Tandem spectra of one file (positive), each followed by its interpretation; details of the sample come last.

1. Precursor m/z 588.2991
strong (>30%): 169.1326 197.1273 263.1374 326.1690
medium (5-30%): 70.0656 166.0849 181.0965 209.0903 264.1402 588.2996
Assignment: Likely CC(C)C(NC(=O)C1CCCN1)C(=O)NC(CCC(=O)O)C(=O)N1CCCC1C(=O)NC(Cc1ccccc1)C(=O)O or a close isomer (C29H41N5O8, [M+H]+). Class: Polypeptides. Confidence 0.80. It comes off at 3.3 min.
Candidates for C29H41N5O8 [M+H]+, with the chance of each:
  CC(C)C(NC(=O)C1CCCN1)C(=O)NC(CCC(=O)O)C(=O)N1CCCC1C(=O)NC(Cc1ccccc1)C(=O)O: 0.80
  something else: 0.20
Peaks:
  70.0656 C4H8N+
  166.0849 C7H10N4O+•
  169.1326 C9H17N2O+
  181.0965 C9H13N2O2+
  197.1273 C10H17N2O2+
  209.0903 C8H11N5O2+•
  326.1690 C15H24N3O5+
  588.2996 C29H42N5O8+ precursor

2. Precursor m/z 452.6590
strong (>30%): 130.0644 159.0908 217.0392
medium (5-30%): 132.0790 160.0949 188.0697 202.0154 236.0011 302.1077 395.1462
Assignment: By mass alone: 159.0908 C10H11N2+, 130.0644 C9H8N+. Often a marker: 159.0908 (tryptophan immonium), 130.0644 (indole methylene); isomers are possible. No confident formula. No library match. It comes off at 3.3 min.

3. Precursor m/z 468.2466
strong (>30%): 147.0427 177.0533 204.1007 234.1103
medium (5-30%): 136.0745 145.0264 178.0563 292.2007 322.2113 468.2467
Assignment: Tentatively COc1cc(C=CC(=O)NCCCCN(CCCN)C(=O)C=Cc2ccc(O)cc2)ccc1O or a related isomer (C26H33N3O5, [M+H]+). Class: Cinnamic acids and derivatives. Confidence 0.53. It comes off at 3.4 min.
Candidates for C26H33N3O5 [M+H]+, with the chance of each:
  COc1cc(C=CC(=O)NCCCCN(CCCN)C(=O)C=Cc2ccc(O)cc2)ccc1O: 0.12
  COc1cc(C=CC(=O)NCCCCNCCCNC(=O)C=Cc2ccc(O)cc2)ccc1O: 0.11
  COc1cc(C=CC(=O)N(CCCCN)CCCNC(=O)C=Cc2ccc(O)cc2)ccc1O: 0.10
  COc1cc(C=CC(=O)NCCCNCCCCNC(=O)C=Cc2ccc(O)cc2)ccc1O: 0.05
  something else: 0.62
Peaks:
  136.0745 C8H10NO+
  147.0427 C7H5N3O+•
  204.1007 C12H14NO2+
  292.2007 C16H26N3O2+
  322.2113 C17H28N3O3+
  468.2467 C26H34N3O5+ precursor

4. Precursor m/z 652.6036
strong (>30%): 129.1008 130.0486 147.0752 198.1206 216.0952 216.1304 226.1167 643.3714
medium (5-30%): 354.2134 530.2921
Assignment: By mass alone: 147.0752 C5H11N2O3+. No confident formula. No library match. It comes off at 3.5 min.

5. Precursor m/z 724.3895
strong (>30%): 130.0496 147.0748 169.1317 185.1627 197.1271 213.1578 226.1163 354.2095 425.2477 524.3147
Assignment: By mass alone: 130.0496 C5H8NO3+. No confident formula. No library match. It comes off at 3.5 min.

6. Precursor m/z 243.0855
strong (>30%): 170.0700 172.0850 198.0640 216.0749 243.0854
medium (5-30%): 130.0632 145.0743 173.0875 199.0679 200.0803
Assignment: Precursor loses HCN to 216.0749, HNCO to 200.0803, CH3NO to 198.0640. No confident formula. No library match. It comes off at 3.5 min.

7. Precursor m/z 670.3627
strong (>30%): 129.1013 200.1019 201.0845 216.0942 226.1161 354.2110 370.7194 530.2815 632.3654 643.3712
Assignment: No confident formula. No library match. It comes off at 3.5 min.

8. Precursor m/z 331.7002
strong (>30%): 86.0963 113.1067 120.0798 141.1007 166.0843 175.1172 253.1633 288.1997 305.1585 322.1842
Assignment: By mass alone: 120.0798 C8H10N+, 113.1067 C6H13N2+, 86.0963 C5H12N+. Often a marker: 120.0798 (phenylalanine immonium), 86.0963 (leucine or isoleucine immonium); isomers are possible. No confident formula. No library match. It comes off at 3.5 min.

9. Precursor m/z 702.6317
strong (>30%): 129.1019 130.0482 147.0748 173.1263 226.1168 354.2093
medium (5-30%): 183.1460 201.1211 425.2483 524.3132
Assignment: No confident formula. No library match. It comes off at 3.6 min.

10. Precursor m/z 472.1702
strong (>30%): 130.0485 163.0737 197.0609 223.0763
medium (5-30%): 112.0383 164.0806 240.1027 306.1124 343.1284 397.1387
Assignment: Precursor loses C2H5NO2 to 397.1387, C5H7NO3 to 343.1284. By mass alone: 112.0383 C5H6NO2+. No confident formula. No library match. It comes off at 3.6 min.

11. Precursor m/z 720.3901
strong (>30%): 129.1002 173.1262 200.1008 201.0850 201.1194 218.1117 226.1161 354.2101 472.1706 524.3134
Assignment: No confident formula. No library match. It comes off at 3.6 min.

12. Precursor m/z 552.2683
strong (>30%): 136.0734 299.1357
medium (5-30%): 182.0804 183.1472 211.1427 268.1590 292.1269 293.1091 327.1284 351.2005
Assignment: No confident formula. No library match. It comes off at 3.6 min.

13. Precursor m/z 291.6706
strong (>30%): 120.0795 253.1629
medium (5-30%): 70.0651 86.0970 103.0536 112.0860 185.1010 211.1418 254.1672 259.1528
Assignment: By mass alone: 86.0970 C5H12N+, 70.0651 C4H8N+. No confident formula. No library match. It comes off at 3.7 min.

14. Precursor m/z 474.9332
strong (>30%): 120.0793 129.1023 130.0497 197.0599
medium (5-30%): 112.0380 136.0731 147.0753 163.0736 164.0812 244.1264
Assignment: By mass alone: 147.0753 C5H11N2O3+, 130.0497 C5H8NO3+, 129.1023 C6H13N2O+. No confident formula. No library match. It comes off at 3.7 min.

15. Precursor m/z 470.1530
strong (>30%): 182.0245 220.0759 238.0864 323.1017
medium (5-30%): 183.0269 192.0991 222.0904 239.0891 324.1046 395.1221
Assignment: Precursor loses C2H5NO2 to 395.1221. Candidate ion formulas, none certain: C16H29N3O11P+ (score 0.26, explains 95%). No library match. It comes off at 3.8 min.

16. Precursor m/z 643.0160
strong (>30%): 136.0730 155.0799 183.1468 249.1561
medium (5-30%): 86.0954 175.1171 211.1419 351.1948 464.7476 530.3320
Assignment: By mass alone: 86.0954 C5H12N+. Often a marker: 86.0954 (leucine or isoleucine immonium); isomers are possible. No confident formula. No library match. It comes off at 3.9 min.

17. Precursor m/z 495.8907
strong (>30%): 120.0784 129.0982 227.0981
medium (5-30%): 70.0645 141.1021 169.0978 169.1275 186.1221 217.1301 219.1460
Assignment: By mass alone: 141.1021 C7H13N2O+, 70.0645 C4H8N+. Often a marker: 70.0645 (proline immonium); isomers are possible. No confident formula. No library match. It comes off at 3.9 min.

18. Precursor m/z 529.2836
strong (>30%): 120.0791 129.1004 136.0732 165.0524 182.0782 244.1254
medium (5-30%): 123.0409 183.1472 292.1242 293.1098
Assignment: No confident formula. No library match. It comes off at 3.9 min.

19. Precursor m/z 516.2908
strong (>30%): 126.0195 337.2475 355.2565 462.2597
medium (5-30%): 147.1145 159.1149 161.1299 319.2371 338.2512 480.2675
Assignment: Ion formula probably C26H44NO7S+. What was isolated is the M+2 isotope of that ion. It comes off at 4.0 min.

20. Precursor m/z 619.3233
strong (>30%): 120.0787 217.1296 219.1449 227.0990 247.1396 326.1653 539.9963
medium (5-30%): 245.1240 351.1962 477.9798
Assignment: Ion formula probably C33H43N6O6+. Confidence 0.69. It comes off at 4.1 min.
Peaks:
  217.1296 C8H17N4O3+
  219.1449 C8H19N4O3+
  227.0990 C5H15N4O6+
  245.1240 C9H17N4O4+
  247.1396 C9H19N4O4+
  326.1653 C22H20N3+

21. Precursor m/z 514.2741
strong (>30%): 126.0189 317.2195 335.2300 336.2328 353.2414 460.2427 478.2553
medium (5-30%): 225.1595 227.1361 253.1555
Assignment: Precursor loses 3 H2O to 460.2427. By mass alone: 126.0189 C5H4NO3+. No confident formula. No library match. It comes off at 4.1 min.

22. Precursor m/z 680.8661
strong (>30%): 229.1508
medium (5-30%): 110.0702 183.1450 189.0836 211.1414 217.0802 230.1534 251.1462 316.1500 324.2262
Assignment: By mass alone: 110.0702 C5H8N3+. No confident formula. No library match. It comes off at 4.2 min.

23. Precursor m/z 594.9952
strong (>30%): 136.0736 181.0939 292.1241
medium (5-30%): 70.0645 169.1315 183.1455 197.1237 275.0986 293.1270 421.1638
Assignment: By mass alone: 70.0645 C4H8N+. No confident formula. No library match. It comes off at 4.4 min.

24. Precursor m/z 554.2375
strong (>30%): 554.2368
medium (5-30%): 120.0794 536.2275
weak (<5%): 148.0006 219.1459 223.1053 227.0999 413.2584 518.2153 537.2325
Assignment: Precursor loses H2O to 536.2275, 2 H2O to 518.2153. No confident formula. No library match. It comes off at 4.4 min.

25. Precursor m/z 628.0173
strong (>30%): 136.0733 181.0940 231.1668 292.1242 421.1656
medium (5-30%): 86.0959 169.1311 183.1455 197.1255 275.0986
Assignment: By mass alone: 86.0959 C5H12N+. Often a marker: 86.0959 (leucine or isoleucine immonium); isomers are possible. No confident formula. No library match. It comes off at 4.4 min.

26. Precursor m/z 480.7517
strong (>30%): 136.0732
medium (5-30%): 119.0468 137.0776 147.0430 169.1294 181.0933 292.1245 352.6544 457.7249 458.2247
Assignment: No confident formula. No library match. It comes off at 4.4 min.

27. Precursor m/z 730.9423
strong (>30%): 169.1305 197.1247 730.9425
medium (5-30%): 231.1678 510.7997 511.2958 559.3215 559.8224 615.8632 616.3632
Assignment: No confident formula. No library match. It comes off at 4.5 min.

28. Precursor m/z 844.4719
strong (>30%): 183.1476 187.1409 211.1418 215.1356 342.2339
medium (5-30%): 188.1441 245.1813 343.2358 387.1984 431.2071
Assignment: No confident formula. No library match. It comes off at 4.7 min.

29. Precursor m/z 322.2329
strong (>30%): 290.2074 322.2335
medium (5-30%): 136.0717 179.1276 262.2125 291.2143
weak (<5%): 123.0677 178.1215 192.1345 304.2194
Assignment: Precursor loses CH4O to 290.2074, C2H4O2 to 262.2125. No confident formula. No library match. It comes off at 4.8 min.

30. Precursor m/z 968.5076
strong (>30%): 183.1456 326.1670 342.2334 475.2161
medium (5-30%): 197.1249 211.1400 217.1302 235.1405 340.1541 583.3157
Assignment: No confident formula. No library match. It comes off at 4.9 min.

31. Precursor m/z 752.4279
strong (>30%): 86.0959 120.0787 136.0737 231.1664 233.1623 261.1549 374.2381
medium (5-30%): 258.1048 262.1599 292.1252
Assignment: By mass alone: 86.0959 C5H12N+. Often a marker: 86.0959 (leucine or isoleucine immonium); isomers are possible. No confident formula. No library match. It comes off at 5.0 min.

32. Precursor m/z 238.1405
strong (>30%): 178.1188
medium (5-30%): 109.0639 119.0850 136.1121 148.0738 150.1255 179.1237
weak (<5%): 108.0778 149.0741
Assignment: Precursor loses C2H4O2 to 178.1188. No confident formula. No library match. It comes off at 5.0 min.

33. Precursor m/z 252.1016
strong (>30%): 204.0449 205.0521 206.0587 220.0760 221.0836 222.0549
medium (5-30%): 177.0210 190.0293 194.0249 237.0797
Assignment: Reads as metal adduct ion. Confidence 0.63. It comes off at 5.0 min.

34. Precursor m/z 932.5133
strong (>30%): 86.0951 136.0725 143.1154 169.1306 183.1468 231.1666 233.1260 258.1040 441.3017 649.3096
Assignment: No confident formula. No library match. It comes off at 5.2 min.

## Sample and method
Organism or sample type: Mus musculus
Acquired on: impact
This injection: method: C18 RP-UHPLC, Bruker Maxis Impact, positive mode LC-MS/MS
Tags: GNPS, Metabolomics, mus musculus
MassIVE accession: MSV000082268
